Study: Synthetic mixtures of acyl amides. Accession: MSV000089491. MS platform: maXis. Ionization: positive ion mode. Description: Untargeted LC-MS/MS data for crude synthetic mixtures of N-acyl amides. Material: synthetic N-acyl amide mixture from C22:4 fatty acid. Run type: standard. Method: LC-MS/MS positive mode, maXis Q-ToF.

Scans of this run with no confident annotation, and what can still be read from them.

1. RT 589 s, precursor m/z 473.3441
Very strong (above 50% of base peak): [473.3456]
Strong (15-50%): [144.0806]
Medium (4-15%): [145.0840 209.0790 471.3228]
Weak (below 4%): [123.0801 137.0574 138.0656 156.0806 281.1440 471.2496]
Small ions: 156.0806 C11H10N+, 144.0806 C10H10N+. No confident formula. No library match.

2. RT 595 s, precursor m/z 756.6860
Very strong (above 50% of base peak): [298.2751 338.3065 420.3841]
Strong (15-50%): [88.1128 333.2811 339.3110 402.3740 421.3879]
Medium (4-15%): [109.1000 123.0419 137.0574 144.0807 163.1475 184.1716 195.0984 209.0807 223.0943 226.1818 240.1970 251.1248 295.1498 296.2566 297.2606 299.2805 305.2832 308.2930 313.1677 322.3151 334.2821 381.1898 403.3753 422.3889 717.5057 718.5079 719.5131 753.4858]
Small ions: 144.0807 C10H10N+, 88.1128 C5H14N+. No confident formula. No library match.

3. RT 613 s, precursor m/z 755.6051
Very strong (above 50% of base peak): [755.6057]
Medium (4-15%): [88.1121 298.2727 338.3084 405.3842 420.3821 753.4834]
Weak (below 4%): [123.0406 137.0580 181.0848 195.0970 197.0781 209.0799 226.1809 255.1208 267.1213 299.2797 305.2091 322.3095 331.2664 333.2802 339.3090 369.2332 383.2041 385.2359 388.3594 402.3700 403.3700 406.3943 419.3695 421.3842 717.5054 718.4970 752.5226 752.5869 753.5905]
Small ions: 88.1121 C5H14N+. No confident formula. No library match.

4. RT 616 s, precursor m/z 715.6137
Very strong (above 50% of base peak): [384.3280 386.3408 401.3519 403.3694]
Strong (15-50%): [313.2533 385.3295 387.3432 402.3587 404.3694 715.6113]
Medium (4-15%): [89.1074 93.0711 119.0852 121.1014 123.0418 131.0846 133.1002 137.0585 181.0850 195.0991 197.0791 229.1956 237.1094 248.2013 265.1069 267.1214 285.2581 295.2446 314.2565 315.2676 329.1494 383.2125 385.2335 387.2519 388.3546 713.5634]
Small ions: 121.1014 C9H13+, 119.0852 C9H11+, 89.1074 C4H13N2+. No confident formula. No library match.

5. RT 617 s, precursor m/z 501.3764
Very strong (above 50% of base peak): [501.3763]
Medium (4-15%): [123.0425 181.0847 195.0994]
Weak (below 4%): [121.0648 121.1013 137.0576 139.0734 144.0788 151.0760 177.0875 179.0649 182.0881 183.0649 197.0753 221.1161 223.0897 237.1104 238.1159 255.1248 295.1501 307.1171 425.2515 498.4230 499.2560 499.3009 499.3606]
Small ions: 151.0760 C9H11O2+, 121.1013 C9H13+. No confident formula. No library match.

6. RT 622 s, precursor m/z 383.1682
Very strong (above 50% of base peak): [121.0624 [C6H10NaO+] 123.0402 163.0736 [C8H12NaO2+] 179.0681 [C8H12NaO3+] 179.1047 [C9H16NaO2+] 183.0624 [C7H12NaO4+] 193.0823 197.0779 [C8H14NaO4+] 209.0797 [C9H14NaO4+] 237.1162 253.1078 [C13H17O5+] 381.1874]
Strong (15-50%): [137.0584 [C6H10NaO2+] 138.0637 139.0738 [C6H12NaO2+] 181.0842 [C8H14NaO3+] 196.1043 221.1121 223.0886 255.1226 [C13H19O5+] 267.1225 [C14H19O5+] 295.1534 307.1151 [C14H20NaO6+ (C3H8O2 lost)]]
Ion C17H28NaO8+, likely [M+Na]+ of C17H28O8; structure open.

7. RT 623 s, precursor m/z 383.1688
Very strong (above 50% of base peak): [123.0419 [C5H8NaO2+] 137.0591 [C8H9O2+] 179.0692 [C8H12NaO3+] 381.1905]
Strong (15-50%): [95.0872 121.0662 164.0813 165.0531 [C7H10NaO3+] 177.0891 [C9H14NaO2+] 179.1048 [C9H16NaO2+] 181.0860 [C10H13O3+] 183.0593 193.0836 [C9H14NaO3+] 195.0674 195.1002 [C9H16NaO3+] 197.0823 197.1144 [C9H18NaO3+] 209.0806 [C11H13O4+] 209.1106 223.0987 235.1324 [C14H19O3+] 237.1090 253.1086 [C13H17O5+] 255.1200 [C11H20NaO5+] 311.1525 381.1533]
Ion C17H28NaO8+, likely [M+Na]+ of C17H28O8; structure open.

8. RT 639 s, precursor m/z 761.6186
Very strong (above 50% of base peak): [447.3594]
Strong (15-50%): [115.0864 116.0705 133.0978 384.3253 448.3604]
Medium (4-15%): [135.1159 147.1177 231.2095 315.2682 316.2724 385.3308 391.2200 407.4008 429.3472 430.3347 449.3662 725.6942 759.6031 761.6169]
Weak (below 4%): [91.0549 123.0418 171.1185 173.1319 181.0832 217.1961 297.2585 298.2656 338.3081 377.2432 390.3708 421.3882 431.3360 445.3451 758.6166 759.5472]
Small ions: 133.0978 C5H13N2O2+, 116.0705 C5H10NO2+, 115.0864 C5H11N2O+. No confident formula. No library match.

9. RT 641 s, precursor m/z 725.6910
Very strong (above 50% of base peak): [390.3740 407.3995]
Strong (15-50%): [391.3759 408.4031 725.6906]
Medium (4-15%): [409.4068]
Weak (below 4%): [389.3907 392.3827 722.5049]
Formula candidates: C48H89N2O2+ 0.56. Assuming C48H89N2O2+: main product ions: 407.3995 C26H51N2O+, 390.3740 C26H48NO+. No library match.

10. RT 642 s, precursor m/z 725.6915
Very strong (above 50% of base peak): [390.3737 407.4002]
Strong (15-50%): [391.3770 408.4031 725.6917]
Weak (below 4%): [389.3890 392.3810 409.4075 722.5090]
Formula candidates: C48H89N2O2+ 0.23. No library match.

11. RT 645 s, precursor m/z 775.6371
Very strong (above 50% of base peak): [84.0813 [C5H10N+] 461.3756 [C28H49N2O3+]]
Strong (15-50%): [129.1023 [C6H13N2O+] 130.0868 [C6H12NO2+] 147.1134 [C6H15N2O2+] 398.3433 [C27H44NO+] 440.3517 [C29H46NO2+] 442.3675 [C29H48NO2+] 462.3776 775.6383 [C50H83N2O4+ precursor]]
Medium (4-15%): [85.0840 128.0707 [C6H10NO2+] 131.0892 217.1962 [C16H25+] 231.2133 315.2691 [C22H35O+] 399.3466 441.3541 443.3671 [C33H47+] 463.3898 [C28H51N2O3+] 757.6326]
Weak (below 4%): [119.0868 123.0414 205.1949 209.0798 255.1238 269.1383 293.1350 297.2573 316.2704 400.3601 415.3718 425.3529 444.3557 758.6250 773.6074]
Ion formula probably C50H83N2O4+.
Candidates for C50H82N2O4 [M+H]+, with the chance of each: CCCCCC=CCC=CCC=CCC=CCCCCCC(=O)NCCCCC(NC(=O)CCCCCC=CCC=CCC=CCC=CCCCCC)C(=O)O (in silico) 0.13; none of these 0.87

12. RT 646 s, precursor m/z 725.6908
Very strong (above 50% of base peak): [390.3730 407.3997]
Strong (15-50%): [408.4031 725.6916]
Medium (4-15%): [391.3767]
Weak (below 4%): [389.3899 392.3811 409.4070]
Formula candidates: C48H89N2O2+ 0.39. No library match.

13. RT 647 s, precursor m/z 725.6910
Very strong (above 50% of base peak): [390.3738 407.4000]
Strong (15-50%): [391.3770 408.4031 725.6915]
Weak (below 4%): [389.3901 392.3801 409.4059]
Formula candidates: C48H89N2O2+ 0.35. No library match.

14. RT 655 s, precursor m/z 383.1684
Very strong (above 50% of base peak): [121.0634 [C6H10NaO+] 123.0423 [C5H8NaO2+] 179.0703 [C10H11O3+] 197.0758 209.0809 [C11H13O4+]]
Strong (15-50%): [137.0560 164.0797 167.0697 [C9H11O3+] 179.1057 181.0834 [C8H14NaO3+] 183.0662 [C9H11O4+] 193.0822 205.0823 221.1147 [C11H18NaO3+] 223.0960 [C12H15O4+] 225.0725 233.1534 [C15H21O2+] 235.1315 [C12H20NaO3+] 237.1081 241.1008 253.1434 [C14H21O4+] 255.1241 [C13H19O5+] 282.2407 293.1377 293.1710 307.1159 [C14H20NaO6+ (C3H8O2 lost)] 315.1915 381.1862 383.1712 [C17H28NaO8+ precursor]]
Ion formula probably C17H28NaO8+.

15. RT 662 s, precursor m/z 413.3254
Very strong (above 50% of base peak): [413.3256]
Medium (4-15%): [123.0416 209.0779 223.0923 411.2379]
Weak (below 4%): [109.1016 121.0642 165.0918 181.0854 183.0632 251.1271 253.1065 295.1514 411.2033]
Small ions: 165.0918 C10H13O2+, 109.1016 C8H13+. No confident formula. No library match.

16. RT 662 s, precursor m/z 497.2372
Very strong (above 50% of base peak): [123.0405 137.0593 [C8H9O2+] 181.0833 [C8H14NaO3+] 193.0837 [C9H14NaO3+] 195.0999 [C9H16NaO3+] 237.1101 [C11H18NaO4+] 251.1262 [C12H20NaO4+] 495.2552]
Strong (15-50%): [121.0606 123.0816 [C8H11O+] 163.0709 165.0483 177.0886 [C9H14NaO2+] 179.0675 [C8H12NaO3+] 183.0617 191.0696 193.1231 [C12H17O2+] 197.0772 207.0987 [C10H16NaO3+] 209.0780 [C9H14NaO4+] 223.0958 235.1313 [C12H20NaO3+] 249.1143 251.0856 [C20H11+] 253.1081 [C13H17O5+] 255.1228 [C13H19O5+] 265.1042 [C12H18NaO5+] 267.1154 283.1182 [C14H19O6+] 307.1509 [C15H24NaO5+] 311.1491 [C16H23O6+] 335.1829 [C17H28NaO5+] 365.1983 [C20H29O6+] 494.3190 495.2974 497.2383 [C23H38NaO10+ precursor]]
Ion C23H38NaO10+, likely [M+Na]+ of C23H38O10; structure open. This scan alone may not settle the call.
